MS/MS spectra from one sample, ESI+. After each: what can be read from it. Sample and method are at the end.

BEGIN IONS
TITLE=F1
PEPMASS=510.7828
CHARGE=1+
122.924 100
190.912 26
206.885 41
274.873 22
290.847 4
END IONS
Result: Reads as inorganic or metal-containing ion. Elutes at 111 s.

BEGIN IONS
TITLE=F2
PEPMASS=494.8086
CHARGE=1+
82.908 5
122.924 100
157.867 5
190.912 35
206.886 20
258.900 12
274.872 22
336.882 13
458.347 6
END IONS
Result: Reads as inorganic or metal-containing ion. Elutes at 112 s.

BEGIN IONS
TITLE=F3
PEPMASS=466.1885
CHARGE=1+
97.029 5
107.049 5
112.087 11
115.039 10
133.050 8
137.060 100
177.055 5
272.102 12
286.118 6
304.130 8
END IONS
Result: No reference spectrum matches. No confident formula. Fragments with one fitting formula: 133.050 C5H9O4+, 115.039 C5H7O3+, 112.087 C5H10N3+, 107.049 C7H7O+, 97.029 C5H5O2+. Elutes at 120 s.

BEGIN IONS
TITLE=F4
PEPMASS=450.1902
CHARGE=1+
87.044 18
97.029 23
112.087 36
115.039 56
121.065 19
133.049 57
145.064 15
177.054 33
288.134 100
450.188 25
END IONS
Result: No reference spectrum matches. Tentative formulas, best first: C18H32N3O8S+ 0.41. Fragments with one fitting formula: 133.049 C5H9O4+, 121.065 C8H9O+, 115.039 C5H7O3+, 112.087 C5H10N3+, 97.029 C5H5O2+, 87.044 C4H7O2+. Elutes at 127 s.

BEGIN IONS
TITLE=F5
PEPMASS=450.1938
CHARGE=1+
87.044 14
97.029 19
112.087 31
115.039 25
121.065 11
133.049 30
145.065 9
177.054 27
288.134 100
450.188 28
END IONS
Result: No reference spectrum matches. No confident formula. Fragments with one fitting formula: 133.049 C5H9O4+, 121.065 C8H9O+, 115.039 C5H7O3+, 112.087 C5H10N3+, 97.029 C5H5O2+, 87.044 C4H7O2+. Elutes at 130 s.

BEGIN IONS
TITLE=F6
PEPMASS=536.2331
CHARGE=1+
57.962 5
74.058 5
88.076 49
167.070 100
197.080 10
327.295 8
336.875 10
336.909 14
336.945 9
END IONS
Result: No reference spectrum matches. Tentative formulas, best first: C23H38NO13+ 0.62. If C23H38NO13+: fragments: 197.080 C10H13O4+, 167.070 C9H11O3+. Elutes at 130 s.

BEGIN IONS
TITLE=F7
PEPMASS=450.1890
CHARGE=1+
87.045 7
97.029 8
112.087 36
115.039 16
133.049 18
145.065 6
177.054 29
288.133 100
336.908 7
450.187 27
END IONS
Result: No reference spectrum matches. No confident formula. Fragments with one fitting formula: 115.039 C5H7O3+, 112.087 C5H10N3+, 87.045 C4H7O2+. Elutes at 131 s.

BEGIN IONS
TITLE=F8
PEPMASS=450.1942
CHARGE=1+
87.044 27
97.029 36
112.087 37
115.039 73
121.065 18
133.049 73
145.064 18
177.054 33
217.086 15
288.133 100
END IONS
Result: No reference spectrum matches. No confident formula. Fragments with one fitting formula: 133.049 C5H9O4+, 121.065 C8H9O+, 115.039 C5H7O3+, 112.087 C5H10N3+, 97.029 C5H5O2+, 87.044 C4H7O2+. Elutes at 203 s.

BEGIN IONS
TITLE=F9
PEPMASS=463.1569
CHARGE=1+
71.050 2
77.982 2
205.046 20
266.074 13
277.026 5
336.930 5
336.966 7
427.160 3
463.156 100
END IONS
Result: Ion formula probably C21H28NaO10+. A better scan would help confirm this. Elutes at 203 s.

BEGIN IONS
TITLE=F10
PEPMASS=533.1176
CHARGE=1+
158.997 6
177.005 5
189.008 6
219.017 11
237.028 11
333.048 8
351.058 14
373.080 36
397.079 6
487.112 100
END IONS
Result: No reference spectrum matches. Tentative formulas, best first: C19H25N4O12S+ 0.38. Precursor loses CH2O2 to 487.112. Elutes at 207 s.

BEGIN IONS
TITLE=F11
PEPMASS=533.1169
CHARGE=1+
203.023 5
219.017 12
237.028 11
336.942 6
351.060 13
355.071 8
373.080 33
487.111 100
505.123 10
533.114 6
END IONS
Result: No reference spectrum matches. No confident formula. Precursor loses CO to 505.123, CH2O2 to 487.111. Elutes at 209 s.

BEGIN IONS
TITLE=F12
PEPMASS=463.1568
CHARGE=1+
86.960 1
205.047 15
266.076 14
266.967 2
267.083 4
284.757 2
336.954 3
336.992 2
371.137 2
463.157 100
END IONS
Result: Tentatively COc1cc(C(O)C(CO)Oc2c(OC)cc(C(O)C(O)CO)cc2OC)ccc1O (C21H28O10, [M+Na]+). Elutes at 215 s.
Assigned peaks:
  m/z 205.047 C9H10NaO4+
  m/z 266.076 C11H15NaO6+•
  m/z 267.083 C11H16NaO6+
  m/z 463.157 C21H28NaO10+ precursor
Ranked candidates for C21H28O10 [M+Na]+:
  0.58 COc1cc(C(O)C(CO)Oc2c(OC)cc(C(O)C(O)CO)cc2OC)ccc1O
  0.42 something else

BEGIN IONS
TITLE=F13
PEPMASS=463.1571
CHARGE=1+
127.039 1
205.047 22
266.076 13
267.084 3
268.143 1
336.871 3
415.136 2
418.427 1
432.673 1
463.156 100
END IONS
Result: Tentatively COc1cc(C(O)C(CO)Oc2c(OC)cc(C(O)C(O)CO)cc2OC)ccc1O (C21H28O10, [M+Na]+). Elutes at 216 s.
Assigned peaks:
  m/z 127.039 C6H7O3+
  m/z 205.047 C9H10NaO4+
  m/z 266.076 C11H15NaO6+•
  m/z 267.084 C11H16NaO6+
  m/z 415.136 C20H24NaO8+ loss of CH4O2
  m/z 463.156 C21H28NaO10+ precursor
Ranked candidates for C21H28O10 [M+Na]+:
  0.59 COc1cc(C(O)C(CO)Oc2c(OC)cc(C(O)C(O)CO)cc2OC)ccc1O
  0.41 something else

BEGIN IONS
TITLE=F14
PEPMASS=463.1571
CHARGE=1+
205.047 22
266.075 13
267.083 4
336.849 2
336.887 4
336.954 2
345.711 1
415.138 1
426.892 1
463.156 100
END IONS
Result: Tentatively COc1cc(C(O)C(CO)Oc2c(OC)cc(C(O)C(O)CO)cc2OC)ccc1O (C21H28O10, [M+Na]+). Elutes at 217 s.
Assigned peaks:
  m/z 205.047 C9H10NaO4+
  m/z 266.075 C11H15NaO6+•
  m/z 267.083 C11H16NaO6+
  m/z 463.156 C21H28NaO10+ precursor
Ranked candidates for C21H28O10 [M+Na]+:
  0.59 COc1cc(C(O)C(CO)Oc2c(OC)cc(C(O)C(O)CO)cc2OC)ccc1O
  0.41 something else

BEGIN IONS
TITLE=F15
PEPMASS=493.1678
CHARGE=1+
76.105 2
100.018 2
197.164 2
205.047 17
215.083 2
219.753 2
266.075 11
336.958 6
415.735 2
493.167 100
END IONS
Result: Ion formula probably C22H30NaO11+. Elutes at 217 s.

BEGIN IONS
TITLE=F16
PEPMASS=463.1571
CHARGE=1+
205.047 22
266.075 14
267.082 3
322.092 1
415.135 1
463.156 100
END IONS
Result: Tentatively COc1cc(C(O)C(CO)Oc2c(OC)cc(C(O)C(O)CO)cc2OC)ccc1O (C21H28O10, [M+Na]+). Elutes at 218 s.
Assigned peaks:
  m/z 205.047 C9H10NaO4+
  m/z 266.075 C11H15NaO6+•
  m/z 415.135 C20H24NaO8+ loss of CH4O2
  m/z 463.156 C21H28NaO10+ precursor
Ranked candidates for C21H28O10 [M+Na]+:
  0.60 COc1cc(C(O)C(CO)Oc2c(OC)cc(C(O)C(O)CO)cc2OC)ccc1O
  0.40 something else

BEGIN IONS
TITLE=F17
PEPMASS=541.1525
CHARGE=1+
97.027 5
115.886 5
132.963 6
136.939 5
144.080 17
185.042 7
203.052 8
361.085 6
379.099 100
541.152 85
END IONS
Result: C22H30NaO14+; most likely C22H30O14 as [M+Na]+. No structure assigned. A better scan would help confirm this. Elutes at 218 s.
Assigned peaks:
  m/z 97.027 C5H5O2+
  m/z 185.042 C6H10NaO5+
  m/z 203.052 C6H12NaO6+
  m/z 379.099 C16H20NaO9+
  m/z 541.152 C22H30NaO14+ precursor
Ranked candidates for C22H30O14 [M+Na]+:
  0.05 6'-O-beta-D-Glucosylgentiopicroside, C=CC1C2=CCOC(=O)C2=COC1OC1OC(COC2OC(CO)C(O)C(O)C2O)C(O)C(O)C1O
  0.04 COc1cc(C=CC(=O)O)ccc1OC1OC(CO)C(OC2OC(CO)C(O)C(O)C2O)C(O)C1O
  0.03 COc1cc(C=CC(=O)O)ccc1OC1OC(COC2OC(CO)C(O)C(O)C2O)C(O)C(O)C1O (in silico)
  0.88 something else

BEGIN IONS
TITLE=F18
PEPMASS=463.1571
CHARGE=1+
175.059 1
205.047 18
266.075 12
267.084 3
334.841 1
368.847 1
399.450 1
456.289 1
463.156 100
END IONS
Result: Tentatively COc1cc(C(O)C(CO)Oc2c(OC)cc(C(O)C(O)CO)cc2OC)ccc1O (C21H28O10, [M+Na]+). Elutes at 219 s.
Assigned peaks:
  m/z 175.059 C7H11O5+
  m/z 205.047 C9H10NaO4+
  m/z 267.084 C11H16NaO6+
  m/z 463.156 C21H28NaO10+ precursor
Ranked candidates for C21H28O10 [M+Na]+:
  0.60 COc1cc(C(O)C(CO)Oc2c(OC)cc(C(O)C(O)CO)cc2OC)ccc1O
  0.40 something else

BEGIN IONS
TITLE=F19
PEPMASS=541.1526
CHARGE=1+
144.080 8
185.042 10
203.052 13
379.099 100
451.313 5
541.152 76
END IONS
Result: [M+Na]+ of C22H30O14; a weak lead is COc1cc(C=CC(=O)OCC2OC(CO)(OC3OC(CO)C(O)C(O)C3O)C(O)C2O)ccc1O or something close to it. Elutes at 219 s.
Assigned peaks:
  m/z 185.042 C6H10NaO5+
  m/z 203.052 C6H12NaO6+
  m/z 379.099 C16H20NaO9+
  m/z 541.152 C22H30NaO14+ precursor
Ranked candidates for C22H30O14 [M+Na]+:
  0.17 Arillatose B, COc1cc(C=CC(=O)OCC2OC(OC3(CO)OC(CO)C(O)C3O)C(O)C(O)C2O)ccc1O
  0.06 COc1cc(C=CC(=O)OCC2OC(CO)(OC3OC(CO)C(O)C(O)C3O)C(O)C2O)ccc1O
  0.05 Sibiricose A5, COc1cc(C=CC(=O)OC2C(O)C(CO)OC2(CO)OC2OC(CO)C(O)C(O)C2O)ccc1O
  0.72 something else

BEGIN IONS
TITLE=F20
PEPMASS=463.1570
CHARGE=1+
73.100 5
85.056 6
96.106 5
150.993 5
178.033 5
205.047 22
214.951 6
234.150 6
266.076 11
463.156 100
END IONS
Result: Ion formula C21H28NaO10+; adduct and structure open. A better scan would help confirm this. Elutes at 220 s.

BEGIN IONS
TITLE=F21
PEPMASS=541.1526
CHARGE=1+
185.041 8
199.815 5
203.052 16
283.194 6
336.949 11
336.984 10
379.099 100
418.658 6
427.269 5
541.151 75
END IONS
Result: C22H30NaO14+; most likely C22H30O14 as [M+Na]+. No structure assigned. A better scan would help confirm this. Elutes at 221 s.
Assigned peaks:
  m/z 185.041 C6H10NaO5+
  m/z 203.052 C6H12NaO6+
  m/z 379.099 C16H20NaO9+
  m/z 541.151 C22H30NaO14+ precursor
Ranked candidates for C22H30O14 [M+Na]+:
  0.05 6'-O-beta-D-Glucosylgentiopicroside, C=CC1C2=CCOC(=O)C2=COC1OC1OC(COC2OC(CO)C(O)C(O)C2O)C(O)C(O)C1O
  0.04 COc1cc(C=CC(=O)O)ccc1OC1OC(CO)C(OC2OC(CO)C(O)C(O)C2O)C(O)C1O
  0.03 COc1cc(C=CC(=O)O)ccc1OC1OC(COC2OC(CO)C(O)C(O)C2O)C(O)C(O)C1O (in silico)
  0.88 something else

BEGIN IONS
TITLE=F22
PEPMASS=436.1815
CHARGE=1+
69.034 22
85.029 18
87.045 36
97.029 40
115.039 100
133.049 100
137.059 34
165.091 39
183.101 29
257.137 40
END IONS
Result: [M+NH4]+ of C18H26O11; a weak lead is COc1ccc(OC2OC(COC3OCC(O)(CO)C3O)C(O)C(O)C2O)cc1 or something close to it. Class: Organooxygen compounds. Elutes at 222 s.
Assigned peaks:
  m/z 69.034 C4H5O+
  m/z 85.029 C4H5O2+
  m/z 87.045 C4H7O2+
  m/z 97.029 C5H5O2+
  m/z 115.039 C5H7O3+
  m/z 133.049 C5H9O4+
  m/z 137.059 C8H9O2+
  m/z 165.091 C10H13O2+
  m/z 183.101 C10H15O3+
  m/z 257.137 C13H21O5+
Ranked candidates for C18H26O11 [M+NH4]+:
  0.30 COc1ccc(OC2OC(COC3OCC(O)(CO)C3O)C(O)C(O)C2O)cc1
  0.07 Orcinol 1-O-apiofuranosyl-(1->6)-glucopyranoside, Cc1cc(O)cc(OC2OC(COC3OCC(O)(CO)C3O)C(O)C(O)C2O)c1
  0.63 something else

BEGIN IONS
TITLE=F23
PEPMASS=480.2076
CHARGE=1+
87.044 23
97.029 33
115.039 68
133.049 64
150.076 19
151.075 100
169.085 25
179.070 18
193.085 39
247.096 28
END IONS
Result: [M+NH4]+ of C20H30O12; a weak lead is COc1cc(CCOC2OC(COC3OCC(O)(CO)C3O)C(O)C(O)C2O)ccc1O or something close to it. Elutes at 223 s.
Assigned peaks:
  m/z 87.044 C4H7O2+
  m/z 97.029 C5H5O2+
  m/z 115.039 C5H7O3+
  m/z 133.049 C5H9O4+
  m/z 150.076 C5H12NO4+
  m/z 151.075 C9H11O2+
  m/z 169.085 C9H13O3+
  m/z 179.070 C10H11O3+
  m/z 193.085 C11H13O3+
  m/z 247.096 C14H15O4+
Ranked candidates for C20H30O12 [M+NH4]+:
  0.14 COc1cc(CCOC2OC(COC3OCC(O)(CO)C3O)C(O)C(O)C2O)ccc1O
  0.05 COc1cc(CCO)ccc1OC1OC(COC2OCC(O)(CO)C2O)C(O)C(O)C1O
  0.81 something else

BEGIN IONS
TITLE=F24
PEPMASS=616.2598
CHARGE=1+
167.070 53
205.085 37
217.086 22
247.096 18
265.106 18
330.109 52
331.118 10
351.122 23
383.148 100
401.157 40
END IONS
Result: C28H42NO14+; most likely C28H38O14 as [M+NH4]+. No structure assigned. Elutes at 228 s.
Assigned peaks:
  m/z 167.070 C9H11O3+
  m/z 205.085 C12H13O3+
  m/z 217.086 C13H13O3+
  m/z 247.096 C14H15O4+
  m/z 265.106 C14H17O5+
  m/z 330.109 C18H18O6+•
  m/z 331.118 C18H19O6+

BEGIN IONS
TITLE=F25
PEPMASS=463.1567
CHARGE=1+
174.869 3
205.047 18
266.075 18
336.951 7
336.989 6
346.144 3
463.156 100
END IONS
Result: Ion formula probably C21H28NaO10+. A better scan would help confirm this. Elutes at 230 s.
Assigned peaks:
  m/z 205.047 C9H10NaO4+
  m/z 266.075 C11H15NaO6+•
  m/z 463.156 C21H28NaO10+ precursor

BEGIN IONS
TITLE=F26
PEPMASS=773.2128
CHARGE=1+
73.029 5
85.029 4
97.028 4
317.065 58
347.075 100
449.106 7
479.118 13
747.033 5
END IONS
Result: C33H41O21+; most likely C33H40O21 as [M+H]+. No structure assigned. Elutes at 230 s.
Assigned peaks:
  m/z 73.029 C3H5O2+
  m/z 85.029 C4H5O2+
  m/z 97.028 C5H5O2+
  m/z 317.065 C16H13O7+
  m/z 347.075 C17H15O8+
  m/z 449.106 C21H21O11+
  m/z 479.118 C22H23O12+

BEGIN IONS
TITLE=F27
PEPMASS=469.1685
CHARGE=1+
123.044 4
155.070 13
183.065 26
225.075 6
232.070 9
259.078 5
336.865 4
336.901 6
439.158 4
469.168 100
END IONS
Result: Ion formula probably C22H29O11+. A better scan would help confirm this. Elutes at 231 s.
Assigned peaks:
  m/z 123.044 C7H7O2+
  m/z 155.070 C8H11O3+
  m/z 183.065 C9H11O4+
  m/z 225.075 C11H13O5+
  m/z 469.168 C22H29O11+ precursor

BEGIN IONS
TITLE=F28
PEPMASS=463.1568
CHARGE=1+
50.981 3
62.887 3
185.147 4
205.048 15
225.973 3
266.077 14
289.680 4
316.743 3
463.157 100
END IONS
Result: Tentatively COc1cc(C(O)C(CO)Oc2c(OC)cc(C(O)C(O)CO)cc2OC)ccc1O (C21H28O10, [M+Na]+). A better scan would help confirm this. Elutes at 231 s.
Assigned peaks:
  m/z 205.048 C9H10NaO4+
  m/z 266.077 C11H15NaO6+•
  m/z 463.157 C21H28NaO10+ precursor
Ranked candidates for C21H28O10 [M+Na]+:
  0.55 COc1cc(C(O)C(CO)Oc2c(OC)cc(C(O)C(O)CO)cc2OC)ccc1O
  0.45 something else

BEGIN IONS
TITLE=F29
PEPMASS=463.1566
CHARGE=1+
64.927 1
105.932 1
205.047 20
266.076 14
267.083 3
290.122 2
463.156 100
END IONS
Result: Tentatively COc1cc(C(O)C(CO)Oc2c(OC)cc(C(O)C(O)CO)cc2OC)ccc1O (C21H28O10, [M+Na]+). Elutes at 233 s.
Assigned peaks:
  m/z 205.047 C9H10NaO4+
  m/z 266.076 C11H15NaO6+•
  m/z 267.083 C11H16NaO6+
  m/z 463.156 C21H28NaO10+ precursor
Ranked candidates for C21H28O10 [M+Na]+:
  0.60 COc1cc(C(O)C(CO)Oc2c(OC)cc(C(O)C(O)CO)cc2OC)ccc1O
  0.40 something else

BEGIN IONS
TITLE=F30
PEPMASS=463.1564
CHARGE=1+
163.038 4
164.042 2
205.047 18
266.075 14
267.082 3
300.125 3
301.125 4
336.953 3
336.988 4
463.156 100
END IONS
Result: Ion formula probably C21H28NaO10+. A better scan would help confirm this. Elutes at 234 s.
Assigned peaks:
  m/z 163.038 C9H7O3+
  m/z 205.047 C9H10NaO4+
  m/z 266.075 C11H15NaO6+•
  m/z 301.125 C12H22NaO7+
  m/z 463.156 C21H28NaO10+ precursor

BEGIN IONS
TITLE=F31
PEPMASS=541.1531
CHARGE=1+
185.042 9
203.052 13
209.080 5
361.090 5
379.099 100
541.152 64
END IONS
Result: [M+Na]+ of C22H30O14; a weak lead is COc1cc(C=CC(=O)OCC2OC(CO)(OC3OC(CO)C(O)C(O)C3O)C(O)C2O)ccc1O or something close to it. Elutes at 237 s.
Assigned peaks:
  m/z 185.042 C6H10NaO5+
  m/z 203.052 C6H12NaO6+
  m/z 209.080 C11H13O4+
  m/z 361.090 C16H18NaO8+
  m/z 379.099 C16H20NaO9+
  m/z 541.152 C22H30NaO14+ precursor
Ranked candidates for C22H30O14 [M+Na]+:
  0.17 Arillatose B, COc1cc(C=CC(=O)OCC2OC(OC3(CO)OC(CO)C(O)C3O)C(O)C(O)C2O)ccc1O
  0.06 COc1cc(C=CC(=O)OCC2OC(CO)(OC3OC(CO)C(O)C(O)C3O)C(O)C2O)ccc1O
  0.05 Sibiricose A5, COc1cc(C=CC(=O)OC2C(O)C(CO)OC2(CO)OC2OC(CO)C(O)C(O)C2O)ccc1O
  0.72 something else

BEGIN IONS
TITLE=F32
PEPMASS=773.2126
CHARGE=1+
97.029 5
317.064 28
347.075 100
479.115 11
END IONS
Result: C33H41O21+; most likely C33H40O21 as [M+H]+. No structure assigned. Class: Flavonoids. Elutes at 238 s.
Assigned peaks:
  m/z 97.029 C5H5O2+
  m/z 317.064 C16H13O7+
  m/z 347.075 C17H15O8+

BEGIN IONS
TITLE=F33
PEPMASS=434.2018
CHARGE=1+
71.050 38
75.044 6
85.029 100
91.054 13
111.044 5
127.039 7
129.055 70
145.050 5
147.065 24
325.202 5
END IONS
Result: [M+NH4]+ of C19H28O10; a weak lead is CC1OC(OC2C(OCc3ccccc3)OC(CO)C(O)C2O)C(O)C(O)C1O or something close to it. Elutes at 238 s.
Assigned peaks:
  m/z 71.050 C4H7O+
  m/z 75.044 C3H7O2+
  m/z 85.029 C4H5O2+
  m/z 91.054 C7H7+
  m/z 111.044 C6H7O2+
  m/z 127.039 C6H7O3+
  m/z 129.055 C6H9O3+
  m/z 145.050 C6H9O4+
  m/z 147.065 C6H11O4+
  m/z 325.202 C18H29O5+
Ranked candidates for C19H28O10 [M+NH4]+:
  0.15 hydrangeifolin I, CC1OC(OCC2OC(OCc3ccccc3)C(O)C(O)C2O)C(O)C(O)C1O
  0.12 CC1OC(OC2C(OCc3ccccc3)OC(CO)C(O)C2O)C(O)C(O)C1O
  0.73 something else

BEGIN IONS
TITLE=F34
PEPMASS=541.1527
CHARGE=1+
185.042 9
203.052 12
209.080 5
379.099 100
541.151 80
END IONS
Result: [M+Na]+ of C22H30O14; a weak lead is COc1cc(C=CC(=O)OCC2OC(CO)(OC3OC(CO)C(O)C(O)C3O)C(O)C2O)ccc1O or something close to it. Elutes at 239 s.
Assigned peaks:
  m/z 185.042 C6H10NaO5+
  m/z 203.052 C6H12NaO6+
  m/z 209.080 C11H13O4+
  m/z 379.099 C16H20NaO9+
  m/z 541.151 C22H30NaO14+ precursor
Ranked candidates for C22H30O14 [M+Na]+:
  0.17 Arillatose B, COc1cc(C=CC(=O)OCC2OC(OC3(CO)OC(CO)C(O)C3O)C(O)C(O)C2O)ccc1O
  0.06 COc1cc(C=CC(=O)OCC2OC(CO)(OC3OC(CO)C(O)C(O)C3O)C(O)C2O)ccc1O
  0.05 Sibiricose A5, COc1cc(C=CC(=O)OC2C(O)C(CO)OC2(CO)OC2OC(CO)C(O)C(O)C2O)ccc1O
  0.72 something else

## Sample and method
Organism: Atriplex canescens
Acquired on: Orbitrap Fusion
Study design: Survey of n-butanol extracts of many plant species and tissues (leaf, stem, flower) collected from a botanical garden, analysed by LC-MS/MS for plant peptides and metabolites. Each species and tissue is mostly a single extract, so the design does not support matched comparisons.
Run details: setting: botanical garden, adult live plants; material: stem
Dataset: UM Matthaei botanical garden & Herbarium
